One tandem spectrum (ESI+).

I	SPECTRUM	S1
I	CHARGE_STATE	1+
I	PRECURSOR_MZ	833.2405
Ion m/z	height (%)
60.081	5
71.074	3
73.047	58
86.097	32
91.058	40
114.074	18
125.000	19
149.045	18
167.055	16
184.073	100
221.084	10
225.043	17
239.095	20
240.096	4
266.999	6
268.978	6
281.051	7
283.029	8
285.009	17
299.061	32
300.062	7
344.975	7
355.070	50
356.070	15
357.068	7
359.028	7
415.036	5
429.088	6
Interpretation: Likely siloxane background ion. (p = 0.95). Eluted at 320 s.

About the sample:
Source: Mus musculus
Mass spectrometer: Q Exactive
Preparation in this study: Heart slices extracted with methanol-water (1:1) or dichloromethane-methanol (3:1); C8 reverse-phase column, Q Exactive, positive electrospray, untargeted.
Extract: methanol-water (1:1)
Method: C8 column, positive mode, Q Exactive
Latitude and longitude as deposited: 35.19 N, 97.44 W
Material: heart slices
Title: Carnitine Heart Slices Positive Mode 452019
